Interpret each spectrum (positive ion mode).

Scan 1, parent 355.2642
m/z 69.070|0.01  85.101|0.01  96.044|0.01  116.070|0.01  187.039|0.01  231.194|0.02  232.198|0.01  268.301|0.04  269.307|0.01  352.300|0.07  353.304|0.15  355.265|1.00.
Low-mass fragments fit 85.101 C6H13+, 69.070 C5H9+. tR 2036 s.

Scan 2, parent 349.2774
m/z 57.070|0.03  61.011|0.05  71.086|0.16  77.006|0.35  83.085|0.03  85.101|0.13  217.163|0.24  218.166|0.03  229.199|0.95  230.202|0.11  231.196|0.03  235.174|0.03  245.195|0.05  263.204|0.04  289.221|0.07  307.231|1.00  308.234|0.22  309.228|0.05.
Precursor loses C3H6 to 307.231. Low-mass fragments fit 85.101 C6H13+, 71.086 C5H11+. Ranked ion formulas (unconfirmed): C19H41O3S+ (79% of fragment height). tR 2040 s.

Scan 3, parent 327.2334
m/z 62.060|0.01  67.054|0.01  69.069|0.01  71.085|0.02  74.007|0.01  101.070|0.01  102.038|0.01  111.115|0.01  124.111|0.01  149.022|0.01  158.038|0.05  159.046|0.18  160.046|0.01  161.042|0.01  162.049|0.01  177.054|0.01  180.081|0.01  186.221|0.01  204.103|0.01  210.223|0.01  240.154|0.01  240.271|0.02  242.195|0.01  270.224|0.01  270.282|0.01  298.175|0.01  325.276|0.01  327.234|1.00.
Best ion formula, uncertain: C17H36NaO2S+. Another ion of the same compound would help confirm this. (p = 0.68). tR 2068 s.
Peak formulas, by exact mass: 69.069 C5H9+; 71.085 C5H11+; 159.046 C5H12NaO2S+ (C12H24 lost); 327.234 C17H36NaO2S+ (precursor)

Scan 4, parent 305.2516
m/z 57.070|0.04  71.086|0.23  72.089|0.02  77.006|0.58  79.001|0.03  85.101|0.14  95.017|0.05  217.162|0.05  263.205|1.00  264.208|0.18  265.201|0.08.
Best ion formula, uncertain: C17H37O2S+. This scan alone may not settle the call. (p = 0.70). tR 2071 s.
Peak formulas, by exact mass: 71.086 C5H11+; 77.006 C2H5OS+; 85.101 C6H13+; 95.017 C2H7O2S+; 217.162 C12H25OS+ (C5H12O lost); 263.205 C14H31O2S+ (C3H6 lost)
Structure candidates for C17H36O2S [M+H]+, most likely first: CCCCCCCCCCCCS(=O)CCOC(C)C (in silico) (0.10); none of these (0.90)

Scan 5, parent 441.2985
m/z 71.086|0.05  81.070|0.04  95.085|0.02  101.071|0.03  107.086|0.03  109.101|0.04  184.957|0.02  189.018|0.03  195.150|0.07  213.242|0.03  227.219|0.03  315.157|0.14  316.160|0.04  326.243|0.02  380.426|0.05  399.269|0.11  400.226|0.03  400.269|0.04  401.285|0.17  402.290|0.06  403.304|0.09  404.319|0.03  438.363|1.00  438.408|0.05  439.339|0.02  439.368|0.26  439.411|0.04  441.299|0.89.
Ion formula C26H42NaO4+; adduct and structure open. Much of the strong signal is not assigned to this ion. tR 2078 s.

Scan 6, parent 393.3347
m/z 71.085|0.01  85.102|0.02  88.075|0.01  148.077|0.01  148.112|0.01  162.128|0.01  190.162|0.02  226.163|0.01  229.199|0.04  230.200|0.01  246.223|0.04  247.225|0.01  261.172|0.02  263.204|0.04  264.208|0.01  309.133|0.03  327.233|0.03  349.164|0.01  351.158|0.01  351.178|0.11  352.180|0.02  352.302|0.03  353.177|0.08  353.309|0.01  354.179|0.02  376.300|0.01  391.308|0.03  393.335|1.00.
Low-mass fragments fit 162.128 C11H16N+, 148.112 C10H14N+, 88.075 C4H10NO+, 85.102 C6H13+, 71.085 C5H11+. tR 2081 s.

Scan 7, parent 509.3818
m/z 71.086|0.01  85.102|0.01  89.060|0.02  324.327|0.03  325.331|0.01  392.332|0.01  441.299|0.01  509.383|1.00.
Low-mass fragments fit 89.060 C4H9O2+, 85.102 C6H13+, 71.086 C5H11+. tR 2087 s.

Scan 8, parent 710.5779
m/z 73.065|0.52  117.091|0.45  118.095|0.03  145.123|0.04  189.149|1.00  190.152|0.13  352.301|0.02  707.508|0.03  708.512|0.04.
Best ion formula, uncertain: C38H80NO10+. (p = 0.51). tR 2095 s.
Peak formulas, by exact mass: 73.065 C4H9O+; 117.091 C6H13O2+; 189.149 C10H21O3+

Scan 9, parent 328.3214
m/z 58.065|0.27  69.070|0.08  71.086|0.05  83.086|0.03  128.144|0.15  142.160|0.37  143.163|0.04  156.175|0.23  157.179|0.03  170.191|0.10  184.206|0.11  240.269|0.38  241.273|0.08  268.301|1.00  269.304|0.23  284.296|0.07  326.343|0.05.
Likely formula C20H41NO2 ([M+H]+, ion C20H42NO2+). (p = 0.77). tR 2115 s.
Peak formulas, by exact mass: 58.065 C3H8N+; 69.070 C5H9+; 71.086 C5H11+; 128.144 C8H18N+; 142.160 C9H20N+ (C11H22O2 lost); 156.175 C10H22N+ (C10H20O2 lost); 170.191 C11H24N+ (C9H18O2 lost); 184.206 C12H26N+ (C8H16O2 lost); 240.269 C16H34N+ (C4H8O2 lost); 268.301 C18H38N+ (C2H4O2 lost); 284.296 C18H38NO+ (C2H4O lost)

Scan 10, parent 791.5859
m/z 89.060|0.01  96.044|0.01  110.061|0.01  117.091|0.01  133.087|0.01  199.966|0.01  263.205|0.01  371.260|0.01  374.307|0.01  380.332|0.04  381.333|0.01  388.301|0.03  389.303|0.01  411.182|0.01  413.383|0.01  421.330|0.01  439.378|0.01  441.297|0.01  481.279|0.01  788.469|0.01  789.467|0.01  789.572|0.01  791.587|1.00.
Low-mass fragments fit 110.061 C6H8NO+, 89.060 C4H9O2+. tR 2123 s.

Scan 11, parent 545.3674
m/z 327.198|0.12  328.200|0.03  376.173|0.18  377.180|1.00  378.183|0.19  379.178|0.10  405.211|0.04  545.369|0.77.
Best ion formula, uncertain: C28H58NaO4S2+. (p = 0.68). tR 2124 s.
Peak formulas, by exact mass: 327.198 C16H32NaO3S+; 377.180 C16H34NaO4S2+ (C12H24 lost); 405.211 C18H38NaO4S2+ (C10H20 lost); 545.369 C28H58NaO4S2+ (precursor)

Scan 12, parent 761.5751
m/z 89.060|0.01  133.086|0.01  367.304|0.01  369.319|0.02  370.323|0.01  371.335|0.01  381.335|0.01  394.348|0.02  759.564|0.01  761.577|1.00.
Best ion formula, uncertain: C40H82NaO11+. This scan alone may not settle the call. tR 2155 s.

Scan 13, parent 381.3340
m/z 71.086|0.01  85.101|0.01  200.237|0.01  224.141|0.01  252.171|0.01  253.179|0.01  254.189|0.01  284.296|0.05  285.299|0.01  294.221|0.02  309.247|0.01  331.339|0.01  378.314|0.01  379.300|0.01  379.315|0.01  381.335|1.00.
Low-mass fragments fit 85.101 C6H13+, 71.086 C5H11+. tR 2160 s.

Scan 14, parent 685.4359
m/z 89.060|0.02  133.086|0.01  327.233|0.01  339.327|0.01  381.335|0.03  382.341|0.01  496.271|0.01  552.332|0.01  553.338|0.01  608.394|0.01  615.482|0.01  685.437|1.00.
Best ion formula, uncertain: C42H63NaO4P+. Another ion of the same compound would help confirm this. tR 2194 s.

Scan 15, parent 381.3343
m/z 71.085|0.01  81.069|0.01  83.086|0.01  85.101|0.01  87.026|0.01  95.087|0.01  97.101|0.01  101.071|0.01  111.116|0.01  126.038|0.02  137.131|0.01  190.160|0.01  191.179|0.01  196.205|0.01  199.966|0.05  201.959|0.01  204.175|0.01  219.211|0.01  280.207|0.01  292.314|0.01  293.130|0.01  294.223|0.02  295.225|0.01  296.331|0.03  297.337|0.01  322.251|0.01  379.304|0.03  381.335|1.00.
Low-mass fragments fit 101.071 C4H9N2O+, 97.101 C7H13+, 85.101 C6H13+, 83.086 C6H11+, 81.069 C6H9+, 71.085 C5H11+. tR 2194 s.

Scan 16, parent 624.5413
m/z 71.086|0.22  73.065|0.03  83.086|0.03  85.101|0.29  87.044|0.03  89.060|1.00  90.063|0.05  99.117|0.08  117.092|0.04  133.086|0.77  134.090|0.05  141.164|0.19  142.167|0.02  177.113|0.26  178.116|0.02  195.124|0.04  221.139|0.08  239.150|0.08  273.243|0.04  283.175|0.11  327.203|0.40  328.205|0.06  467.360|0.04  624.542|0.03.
Best ion formula, uncertain: C34H74NO8+. Likely class: Organooxygen compounds. (p = 0.68). tR 2201 s.
Peak formulas, by exact mass: 71.086 C5H11+; 85.101 C6H13+; 99.117 C7H15+; 141.164 C10H21+; 239.150 C10H23O6+; 273.243 C16H33O3+; 283.175 C12H27O7+; 327.203 C14H31O8+; 467.360 C24H51O8+ (C10H23N lost); 624.542 C34H74NO8+ (precursor)
Structure candidates for C34H70O8 [M+NH4]+, most likely first: CCCCCCCCCCOCCOCCOCCOCCOCCOCCOCCOCCCCCCCCCC (0.30); CC(C)CCCC(C)CCCC(C)CCCC(C)CCOCCOCCOCCOCCOCCOCCOCCO (0.06); CCCCCCCCCCCCCCCCCCCCOCCOCCOCCOCCOCCOCCOCCO (in silico) (0.06); none of these (0.58)

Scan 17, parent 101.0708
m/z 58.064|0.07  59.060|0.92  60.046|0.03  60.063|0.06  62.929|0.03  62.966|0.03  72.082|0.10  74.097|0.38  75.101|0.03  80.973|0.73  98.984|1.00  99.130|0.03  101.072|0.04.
Ion formula C4H9N2O+; adduct and structure open. This scan alone may not settle the call. Much of the strong signal is not assigned to this ion. tR 2230 s.

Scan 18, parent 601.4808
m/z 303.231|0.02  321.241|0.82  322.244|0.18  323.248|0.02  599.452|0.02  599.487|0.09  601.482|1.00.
Likely formula C36H66O5 ([M+Na]+, ion C36H66NaO5+). (p = 0.74). tR 2252 s.
Peak formulas, by exact mass: 321.241 C18H34NaO3+; 601.482 C36H66NaO5+ (precursor)
Structure candidates for C36H66O5 [M+Na]+, most likely first: CCCCCCC(O)CC=CCCCCCCCC(=O)OC(=O)CCCCCCCC=CCC(O)CCCCCC (0.07); 12-[(12R)-12-hydroxyoctadec-9-enoyl]oxyoctadec-2-enoic acid, CCCCCCC(O)CC=CCCCCCCCC(=O)OC(CCCCCC)CCCCCCCCC=CC(=O)O (0.06); none of these (0.87)

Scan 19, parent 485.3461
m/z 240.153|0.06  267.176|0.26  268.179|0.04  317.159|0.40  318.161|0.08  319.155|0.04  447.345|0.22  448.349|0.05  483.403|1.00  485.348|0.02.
Best ion formula, uncertain: C26H54NaO2S2+. Much of the strong signal is not assigned to this ion. tR 2266 s.

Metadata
MS platform: maXis
Preparation in this study: Cultures grown in DMBgly, KsB, MM9 or R4 media; extracts analysed by LC-MS/MS on a maXis qTOF.
Study design: Paired omics dataset of Pseudomonas, Streptomyces and Nocardia strains grown in different media, with medium controls and blanks. Metabolites were profiled by LC-MS for molecular networking.
Run type: medium control
Medium: R4
Study: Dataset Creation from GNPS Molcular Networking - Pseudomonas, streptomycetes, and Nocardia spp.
